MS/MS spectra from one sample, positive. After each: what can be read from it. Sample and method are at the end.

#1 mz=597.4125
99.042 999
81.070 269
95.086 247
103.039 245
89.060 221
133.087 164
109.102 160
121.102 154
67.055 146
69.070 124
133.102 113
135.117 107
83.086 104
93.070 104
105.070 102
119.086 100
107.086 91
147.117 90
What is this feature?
Fragments with one fitting formula: 147.117 C11H15+, 135.117 C10H15+, 133.102 C10H13+, 133.087 C6H13O3+, 121.102 C9H13+, 119.086 C9H11+, 109.102 C8H13+, 107.086 C8H11+, 105.070 C8H9+, 103.039 C4H7O3+, 95.086 C7H11+, 93.070 C7H9+, 89.060 C4H9O2+, 83.086 C6H11+, 81.070 C6H9+, 69.070 C5H9+, 67.055 C5H7+. Possible markers: 133.087 (polyethylene glycol unit), 89.060 (polyethylene glycol unit). No formula scored well. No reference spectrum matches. RT = 337 s

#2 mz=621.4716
621.471 999 precursor
337.235 749 C18H34NaO4+
59.050 222 C3H7O+
338.239 148
81.070 124 C6H9+
95.086 105 C7H11+
307.225 100 C17H32NaO3+
71.086 76 C5H11+
109.101 69 C8H13+
121.102 68 C9H13+
117.091 67 C6H13O2+
107.086 66 C8H11+
187.112 65 C13H15O+
57.034 62 C3H5O+
85.101 61 C6H13+
105.070 57 C8H9+
67.055 56 C5H7+
135.117 56 C10H15+
Which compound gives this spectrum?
Tentative composition C35H66NaO7+. RT = 341 s

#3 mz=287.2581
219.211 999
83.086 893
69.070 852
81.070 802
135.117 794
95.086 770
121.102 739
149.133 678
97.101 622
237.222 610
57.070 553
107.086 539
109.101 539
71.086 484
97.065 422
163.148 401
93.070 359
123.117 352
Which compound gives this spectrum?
Fragments with one fitting formula: 97.101 C7H13+, 83.086 C6H11+, 81.070 C6H9+, 71.086 C5H11+, 69.070 C5H9+, 57.070 C4H9+. No formula scored well. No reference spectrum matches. RT = 331 s

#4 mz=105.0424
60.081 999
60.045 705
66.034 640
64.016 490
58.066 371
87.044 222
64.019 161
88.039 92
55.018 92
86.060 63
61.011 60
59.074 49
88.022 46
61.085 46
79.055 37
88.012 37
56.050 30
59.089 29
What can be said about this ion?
Composition C4H6N2Na+; not identified further. Another ion of the same compound would help confirm this. RT = 388 s

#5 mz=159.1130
118.062 999
100.076 787 C5H10NO+ loss of C2H5NO
76.051 677
72.081 431 C4H10N+ loss of C3H5NO2
72.045 410 C3H6NO+ loss of C4H9NO
118.028 314
120.056 297
114.055 272 C5H8NO2+ loss of C2H7N
101.060 261 C5H9O2+ loss of C2H6N2
70.066 243 C4H8N+ loss of C3H7NO2
102.092 190 C5H12NO+ loss of C2H3NO
75.043 186
98.071 179
112.112 173
119.026 163
87.055 136 C3H7N2O+ loss of C4H8O
86.097 132 C5H12N+ loss of C2H3NO2
118.087 132 C5H12NO2+ loss of C2H3N
What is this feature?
Tentative composition C7H15N2O2+. RT = 422 s

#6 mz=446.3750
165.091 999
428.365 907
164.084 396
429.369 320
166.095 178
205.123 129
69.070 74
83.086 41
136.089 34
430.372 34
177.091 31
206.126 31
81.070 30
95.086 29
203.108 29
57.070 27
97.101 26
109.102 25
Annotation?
Mass differences fit H2O to 428.365. Tentative formulas, best first: C27H48N3O2+ (score 0.89, explains 79%). The first would be C27H47N3O2 as [M+H]+. Assuming C27H48N3O2+: assigned ions: 428.365 C27H46N3O+, 205.123 C13H17O2+, 165.091 C10H13O2+, 83.086 C6H11+, 69.070 C5H9+. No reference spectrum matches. RT = 355 s

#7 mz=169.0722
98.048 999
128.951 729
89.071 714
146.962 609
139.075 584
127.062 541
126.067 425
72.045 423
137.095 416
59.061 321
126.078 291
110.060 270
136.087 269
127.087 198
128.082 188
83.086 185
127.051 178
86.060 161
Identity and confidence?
Ion C6H9N4O2+, likely [M+H]+ of C6H8N4O2; structure open. RT = 439 s

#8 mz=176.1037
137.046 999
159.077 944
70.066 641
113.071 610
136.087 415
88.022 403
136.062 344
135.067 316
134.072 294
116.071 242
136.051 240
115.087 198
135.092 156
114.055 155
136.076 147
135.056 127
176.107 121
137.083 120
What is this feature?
Composition C6H14N3O3+; not identified further. RT = 374 s

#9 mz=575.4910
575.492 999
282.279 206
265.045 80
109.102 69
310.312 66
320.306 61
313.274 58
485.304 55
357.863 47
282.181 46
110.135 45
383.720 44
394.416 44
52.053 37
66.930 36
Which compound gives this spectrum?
Tentative composition C34H68KN2O2+. Another ion of the same compound would help confirm this. RT = 413 s

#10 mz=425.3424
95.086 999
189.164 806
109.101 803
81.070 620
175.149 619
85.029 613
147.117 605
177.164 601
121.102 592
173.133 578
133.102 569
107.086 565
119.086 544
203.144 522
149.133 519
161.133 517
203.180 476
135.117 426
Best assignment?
Fragments with one fitting formula: 173.133 C13H17+, 161.133 C12H17+, 149.133 C11H17+, 147.117 C11H15+, 135.117 C10H15+, 133.102 C10H13+, 121.102 C9H13+, 119.086 C9H11+, 109.101 C8H13+, 107.086 C8H11+, 95.086 C7H11+, 85.029 C4H5O2+, 81.070 C6H9+. No formula scored well. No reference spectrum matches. RT = 331 s

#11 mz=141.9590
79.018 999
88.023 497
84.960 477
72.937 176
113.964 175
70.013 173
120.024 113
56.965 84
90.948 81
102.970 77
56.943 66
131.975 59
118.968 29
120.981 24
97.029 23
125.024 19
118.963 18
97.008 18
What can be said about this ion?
Mass differences fit CO to 113.964. No formula scored well. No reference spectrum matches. RT = 502 s

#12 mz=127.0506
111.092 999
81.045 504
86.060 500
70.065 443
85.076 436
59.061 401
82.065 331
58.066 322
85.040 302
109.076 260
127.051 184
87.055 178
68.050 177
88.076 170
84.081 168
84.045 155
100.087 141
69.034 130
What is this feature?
Ion C5H7N2O2+, likely [M+H]+ of C5H6N2O2; structure open. RT = 406 s

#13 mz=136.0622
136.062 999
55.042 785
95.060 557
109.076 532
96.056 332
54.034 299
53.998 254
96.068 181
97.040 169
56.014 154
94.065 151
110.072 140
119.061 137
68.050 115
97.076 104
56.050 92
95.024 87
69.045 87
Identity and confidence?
Tentative composition C5H6N5+. RT = 450 s

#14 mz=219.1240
219.124 999 precursor
178.098 628 C9H12N3O+ loss of C2H3N
177.114 515
155.934 489
177.077 345 C8H9N4O+ loss of C3H6
136.088 343 C7H10N3+ loss of C4H5NO
179.093 333 C8H11N4O+ loss of C3H4
160.087 304 C9H10N3+ loss of C2H5NO
161.071 278 C9H9N2O+ loss of C2H6N2
178.110 269 C10H14N2O+•
177.103 248 C10H13N2O+ loss of CH2N2
179.081 229
202.098 212 C11H12N3O+ loss of NH3
203.082 200
124.087 190 C6H10N3+ loss of C5H5NO
161.082 182 C8H9N4+ loss of C3H6O
137.108 173 C8H13N2+ loss of C3H2N2O
161.108 172 C10H13N2+ loss of CH2N2O
Annotation?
Tentative composition C11H15N4O+. The call may need more than this one scan. RT = 457 s

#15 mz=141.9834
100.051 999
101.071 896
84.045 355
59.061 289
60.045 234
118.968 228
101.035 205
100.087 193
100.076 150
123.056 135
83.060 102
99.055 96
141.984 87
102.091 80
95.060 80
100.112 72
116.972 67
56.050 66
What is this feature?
No formula scored well. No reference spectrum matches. RT = 397 s

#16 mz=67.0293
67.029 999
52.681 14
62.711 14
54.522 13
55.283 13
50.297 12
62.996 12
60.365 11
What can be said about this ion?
Tentative composition C3H3N2+. May be an in-source fragment. RT = 375 s

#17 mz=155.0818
98.048 999
139.075 725
110.072 615
114.092 424
114.067 284
113.071 229 C5H9N2O+ loss of C2H2O
98.060 200 C5H8NO+ loss of C2H3NO
99.055 195 C4H7N2O+ loss of C3H4O
70.066 169 C4H8N+ loss of C3H3NO2
116.071 139 C5H10NO2+ loss of C2HN
87.055 138 C3H7N2O+ loss of C4H4O
98.071 127
97.076 104 C5H9N2+ loss of C2H2O2
73.076 102 C3H9N2+ loss of C4H2O2
115.087 100
74.048 98
97.065 97 C6H9O+ loss of CH2N2O
139.069 93
Best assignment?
Tentative composition C7H11N2O2+. RT = 390 s

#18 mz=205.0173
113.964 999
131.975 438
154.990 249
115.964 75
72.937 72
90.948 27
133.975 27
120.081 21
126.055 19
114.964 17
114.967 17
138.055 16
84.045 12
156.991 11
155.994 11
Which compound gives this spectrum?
Reads as inorganic or metal-containing ion. RT = 466 s

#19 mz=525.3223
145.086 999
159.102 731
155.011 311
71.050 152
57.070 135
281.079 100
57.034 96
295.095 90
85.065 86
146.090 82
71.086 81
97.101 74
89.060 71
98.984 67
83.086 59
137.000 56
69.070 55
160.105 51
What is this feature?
Fragments with one fitting formula: 159.102 C8H15O3+, 145.086 C7H13O3+, 97.101 C7H13+, 89.060 C4H9O2+, 85.065 C5H9O+, 83.086 C6H11+, 71.086 C5H11+, 71.050 C4H7O+, 69.070 C5H9+, 57.070 C4H9+, 57.034 C3H5O+. No formula scored well. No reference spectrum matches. RT = 372 s

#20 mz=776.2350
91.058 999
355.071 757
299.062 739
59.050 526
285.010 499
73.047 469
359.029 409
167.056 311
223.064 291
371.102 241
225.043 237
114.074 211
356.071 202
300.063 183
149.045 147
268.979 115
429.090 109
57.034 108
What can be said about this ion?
Reads as siloxane background ion. RT = 376 s

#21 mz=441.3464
95.086 999 C7H11+
109.101 549 C8H13+
81.070 403 C6H9+
107.086 393 C8H11+
121.102 389 C9H13+
135.117 376 C10H15+
114.092 354 C6H12NO+
133.102 290 C10H13+
149.133 269 C11H17+
161.133 268 C12H17+
119.086 261 C9H11+
229.195 257 C17H25+
177.164 248 C13H21+
147.117 244 C11H15+
93.070 236 C7H9+
203.180 228 C15H23+
175.149 228 C13H19+
123.117 225 C9H15+
Annotation?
Tentative composition C28H45N2O2+. This scan alone may not settle the call. RT = 324 s

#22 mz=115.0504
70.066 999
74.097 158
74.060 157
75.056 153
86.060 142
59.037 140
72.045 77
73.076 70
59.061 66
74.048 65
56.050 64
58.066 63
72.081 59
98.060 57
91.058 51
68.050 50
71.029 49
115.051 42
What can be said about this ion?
Tentative composition C4H7N2O2+. The call may need more than this one scan. RT = 387 s

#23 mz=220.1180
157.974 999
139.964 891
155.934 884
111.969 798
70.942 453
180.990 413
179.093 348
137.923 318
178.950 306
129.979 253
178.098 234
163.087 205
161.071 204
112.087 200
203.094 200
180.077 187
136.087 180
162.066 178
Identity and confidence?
Fragments with one fitting formula: 136.087 C7H10N3+, 112.087 C5H10N3+. No formula scored well. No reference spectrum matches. RT = 403 s

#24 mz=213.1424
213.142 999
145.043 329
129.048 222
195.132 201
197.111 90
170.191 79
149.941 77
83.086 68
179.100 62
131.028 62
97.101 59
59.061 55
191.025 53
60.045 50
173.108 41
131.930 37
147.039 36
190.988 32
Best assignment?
Mass differences fit H2O to 195.132. Fragments with one fitting formula: 97.101 C7H13+, 83.086 C6H11+, 59.061 C2H7N2+. No formula scored well. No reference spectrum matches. RT = 462 s

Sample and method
Organism or sample type: Mus musculus
Mass spectrometer: Q Exactive
Material: feces
Title: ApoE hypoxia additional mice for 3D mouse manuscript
